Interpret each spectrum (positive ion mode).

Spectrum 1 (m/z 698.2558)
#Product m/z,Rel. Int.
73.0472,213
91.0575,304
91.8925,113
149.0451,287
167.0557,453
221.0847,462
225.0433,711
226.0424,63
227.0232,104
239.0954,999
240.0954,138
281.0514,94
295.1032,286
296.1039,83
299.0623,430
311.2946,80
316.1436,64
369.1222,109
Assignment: Reads as siloxane background ion. (p = 0.95). Retention 467 s.

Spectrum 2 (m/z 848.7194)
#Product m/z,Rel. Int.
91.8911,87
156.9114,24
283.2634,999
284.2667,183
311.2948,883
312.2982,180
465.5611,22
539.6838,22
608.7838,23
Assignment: Tentatively CCCCCCCCCCCCCCCCCC(=O)OCCOCCOCCOCCOCCOCCOCCOC(=O)CCCCCCCCCCCCCCC or a related isomer (C48H94O10, [M+NH4]+). (p = 0.66). Retention 402 s.
Fragment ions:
  283.2634 = C18H35O2+
  311.2948 = C20H39O2+
Ranked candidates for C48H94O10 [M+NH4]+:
  CCCCCCCCCCCCCCCCCC(=O)OCCOCCOCCOCCOCCOCCOCCOC(=O)CCCCCCCCCCCCCCC, p=66%
  other, p=34%

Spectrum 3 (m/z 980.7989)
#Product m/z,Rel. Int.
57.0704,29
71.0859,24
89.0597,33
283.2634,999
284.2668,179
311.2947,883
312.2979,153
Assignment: Tentatively CCCCCCCCCCCCCCCCCC(=O)OCCOCCOCCOCCOCCOCCOCCOCCOCCOCCOC(=O)CCCCCCCCCCCCCCC or a related isomer (C54H106O13, [M+NH4]+). (p = 0.60). Retention 447 s.
Fragment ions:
  283.2634 = C18H35O2+
  311.2947 = C20H39O2+
Ranked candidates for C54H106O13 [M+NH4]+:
  CCCCCCCCCCCCCCCCCC(=O)OCCOCCOCCOCCOCCOCCOCCOCCOCCOCCOC(=O)CCCCCCCCCCCCCCC, p=60%
  other, p=40%

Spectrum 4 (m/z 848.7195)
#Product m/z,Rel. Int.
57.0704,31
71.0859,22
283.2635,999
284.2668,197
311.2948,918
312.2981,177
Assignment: Tentatively CCCCCCCCCCCCCCCCCC(=O)OCCOCCOCCOCCOCCOCCOCCOC(=O)CCCCCCCCCCCCCCC or a related isomer (C48H94O10, [M+NH4]+). (p = 0.66). Retention 444 s.
Fragment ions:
  283.2635 = C18H35O2+
  311.2948 = C20H39O2+
Ranked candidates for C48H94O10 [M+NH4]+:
  CCCCCCCCCCCCCCCCCC(=O)OCCOCCOCCOCCOCCOCCOCCOC(=O)CCCCCCCCCCCCCCC, p=66%
  other, p=34%

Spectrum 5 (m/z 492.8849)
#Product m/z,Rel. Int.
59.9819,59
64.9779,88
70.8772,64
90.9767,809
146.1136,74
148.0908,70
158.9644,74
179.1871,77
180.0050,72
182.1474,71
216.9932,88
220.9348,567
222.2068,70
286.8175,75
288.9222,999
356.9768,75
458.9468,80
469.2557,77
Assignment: Reads as inorganic or metal-containing ion. (p = 0.80). Retention 322 s.

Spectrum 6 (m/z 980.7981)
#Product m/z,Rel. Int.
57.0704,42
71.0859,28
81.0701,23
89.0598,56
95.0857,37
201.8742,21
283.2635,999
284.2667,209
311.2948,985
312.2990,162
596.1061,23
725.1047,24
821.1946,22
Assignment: Tentatively CCCCCCCCCCCCCCCCCC(=O)OCCOCCOCCOCCOCCOCCOCCOCCOCCOCCOC(=O)CCCCCCCCCCCCCCC or a related isomer (C54H106O13, [M+NH4]+). (p = 0.52). Retention 492 s.
Fragment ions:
  57.0704 = C4H9+
  283.2635 = C18H35O2+
  311.2948 = C20H39O2+
Ranked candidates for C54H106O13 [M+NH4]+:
  CCCCCCCCCCCCCCCCCC(=O)OCCOCCOCCOCCOCCOCCOCCOCCOCCOCCOC(=O)CCCCCCCCCCCCCCC, p=40%
  other, p=60%

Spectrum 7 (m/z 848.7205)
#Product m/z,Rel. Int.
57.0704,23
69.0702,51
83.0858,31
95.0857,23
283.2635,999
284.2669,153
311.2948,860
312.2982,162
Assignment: Tentatively CCCCCCCCCCCCCCCCCC(=O)OCCOCCOCCOCCOCCOCCOCCOC(=O)CCCCCCCCCCCCCCC or a related isomer (C48H94O10, [M+NH4]+). (p = 0.53). Retention 489 s.
Fragment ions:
  69.0702 = C5H9+
  283.2635 = C18H35O2+
  311.2948 = C20H39O2+
Ranked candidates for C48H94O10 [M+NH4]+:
  CCCCCCCCCCCCCCCCCC(=O)OCCOCCOCCOCCOCCOCCOCCOC(=O)CCCCCCCCCCCCCCC, p=44%
  other, p=56%

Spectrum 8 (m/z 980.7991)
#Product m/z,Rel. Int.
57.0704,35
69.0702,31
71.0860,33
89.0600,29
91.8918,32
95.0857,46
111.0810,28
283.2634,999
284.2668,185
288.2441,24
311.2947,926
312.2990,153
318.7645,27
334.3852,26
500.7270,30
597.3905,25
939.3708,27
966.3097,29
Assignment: Tentatively CCCCCCCCCCCCCCCCCC(=O)OCCOCCOCCOCCOCCOCCOCCOCCOCCOCCOC(=O)CCCCCCCCCCCCCCC or a related isomer (C54H106O13, [M+NH4]+). (p = 0.58). Retention 405 s.
Fragment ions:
  95.0857 = C7H11+
  283.2634 = C18H35O2+
  311.2947 = C20H39O2+
Ranked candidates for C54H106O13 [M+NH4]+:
  CCCCCCCCCCCCCCCCCC(=O)OCCOCCOCCOCCOCCOCCOCCOCCOCCOCCOC(=O)CCCCCCCCCCCCCCC, p=58%
  other, p=42%

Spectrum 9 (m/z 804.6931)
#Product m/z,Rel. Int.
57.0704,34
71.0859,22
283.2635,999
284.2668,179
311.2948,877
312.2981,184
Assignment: [M+NH4]+ of C46H90O9; probably CCCCCCCCCCCCCCCCCC(=O)OCCOCCOCCOCCOCCOCCOC(=O)CCCCCCCCCCCCCCC or a near isomer. (p = 0.73). Retention 474 s.
Fragment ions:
  283.2635 = C18H35O2+
  311.2948 = C20H39O2+
Ranked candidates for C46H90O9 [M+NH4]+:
  CCCCCCCCCCCCCCCCCC(=O)OCCOCCOCCOCCOCCOCCOC(=O)CCCCCCCCCCCCCCC, p=73%
  other, p=27%

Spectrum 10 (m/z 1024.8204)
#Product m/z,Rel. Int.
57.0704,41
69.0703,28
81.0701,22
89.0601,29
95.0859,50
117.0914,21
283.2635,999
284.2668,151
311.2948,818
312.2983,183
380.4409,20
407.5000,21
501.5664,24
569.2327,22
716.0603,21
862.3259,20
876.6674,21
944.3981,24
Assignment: Tentatively CCCCCCCCCCCCCCCCCC(=O)OCCOCCOCCOCCOCCOCCOCCOCCOCCOCCOCCOC(=O)CCCCCCCCCCCCCCC or a related isomer (C56H110O14, [M+NH4]+). (p = 0.66). Retention 478 s.
Fragment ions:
  57.0704 = C4H9+
  95.0859 = C7H11+
  283.2635 = C18H35O2+
  311.2948 = C20H39O2+
Ranked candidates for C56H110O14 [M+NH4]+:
  CCCCCCCCCCCCCCCCCC(=O)OCCOCCOCCOCCOCCOCCOCCOCCOCCOCCOCCOC(=O)CCCCCCCCCCCCCCC, p=66%
  other, p=34%

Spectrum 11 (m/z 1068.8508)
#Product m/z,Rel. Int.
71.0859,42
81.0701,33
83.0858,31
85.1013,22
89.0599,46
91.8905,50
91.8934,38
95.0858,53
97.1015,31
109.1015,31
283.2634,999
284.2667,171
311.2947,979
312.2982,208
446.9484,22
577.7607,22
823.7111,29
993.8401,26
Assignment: [M+NH4]+ of C58H114O15; probably CCCCCCCCCCCCCCCCCC(=O)OCCOCCOCCOCCOCCOCCOCCOCCOCCOCCOCCOCCOC(=O)CCCCCCCCCCCCCCC or a near isomer. (p = 0.73). Retention 469 s.
Fragment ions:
  71.0859 = C5H11+
  95.0858 = C7H11+
  283.2634 = C18H35O2+
  311.2947 = C20H39O2+
Ranked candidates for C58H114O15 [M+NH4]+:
  CCCCCCCCCCCCCCCCCC(=O)OCCOCCOCCOCCOCCOCCOCCOCCOCCOCCOCCOCCOC(=O)CCCCCCCCCCCCCCC, p=73%
  other, p=27%

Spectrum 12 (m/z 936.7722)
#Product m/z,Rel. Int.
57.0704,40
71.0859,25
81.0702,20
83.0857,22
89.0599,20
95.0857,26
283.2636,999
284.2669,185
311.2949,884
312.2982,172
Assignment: [M+NH4]+ of C52H102O12; probably CCCCCCCCCCCCCCCCCC(=O)OCCOCCOCCOCCOCCOCCOCCOCCOCCOC(=O)CCCCCCCCCCCCCCC or a near isomer. (p = 0.75). Retention 467 s.
Fragment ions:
  283.2636 = C18H35O2+
  311.2949 = C20H39O2+
Ranked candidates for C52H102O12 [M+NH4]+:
  CCCCCCCCCCCCCCCCCC(=O)OCCOCCOCCOCCOCCOCCOCCOCCOCCOC(=O)CCCCCCCCCCCCCCC, p=75%
  other, p=25%

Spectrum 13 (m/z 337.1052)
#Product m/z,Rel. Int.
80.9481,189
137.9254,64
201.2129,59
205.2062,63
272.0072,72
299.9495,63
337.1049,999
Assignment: Best ion formula, uncertain: C18H18NaO5+. This ion alone may not settle the call. Retention 252 s.

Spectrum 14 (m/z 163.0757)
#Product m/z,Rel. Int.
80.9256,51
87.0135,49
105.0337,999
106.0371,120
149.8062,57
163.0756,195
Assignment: Ion C10H11O2+, likely [M+H]+ of C10H10O2; structure open. (p = 0.81). Retention 381 s.
Fragment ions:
  105.0337 = C7H5O+ (C3H6O lost)
  163.0756 = C10H11O2+ precursor
Ranked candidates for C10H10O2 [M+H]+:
  Allyl benzoate, C=CCOC(=O)c1ccccc1, p=25%
  1-hexa-1,3,5-triynoxybutan-2-ol, C#CC#CC#COCC(O)CC, p=17%
  1-(7-methoxycyclohepta-1,3,4,6-tetraen-1-yl)ethanone, COC1=CC=C=CC=C1C(C)=O, p=17%
  other, p=41%

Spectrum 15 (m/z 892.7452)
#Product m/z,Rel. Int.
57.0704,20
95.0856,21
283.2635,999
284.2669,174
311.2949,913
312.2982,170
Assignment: [M+NH4]+ of C50H98O11; probably CCCCCCCCCCCCCCCCCC(=O)OCCOCCOCCOCCOCCOCCOCCOCCOC(=O)CCCCCCCCCCCCCCC or a near isomer. (p = 0.75). Retention 485 s.
Fragment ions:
  283.2635 = C18H35O2+
  311.2949 = C20H39O2+
Ranked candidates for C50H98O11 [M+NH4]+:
  CCCCCCCCCCCCCCCCCC(=O)OCCOCCOCCOCCOCCOCCOCCOCCOC(=O)CCCCCCCCCCCCCCC, p=75%
  other, p=25%

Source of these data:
Instrument: Q Exactive
Study design: Untargeted LC-MS metabolomics of human serum samples from a large collection. The runs include serum samples, blanks and pooled QC mixes across several plates, with no defined comparison groups.
Run type: blank
Title: U19 T1000 Serum Untargeted Metabolomics
Repository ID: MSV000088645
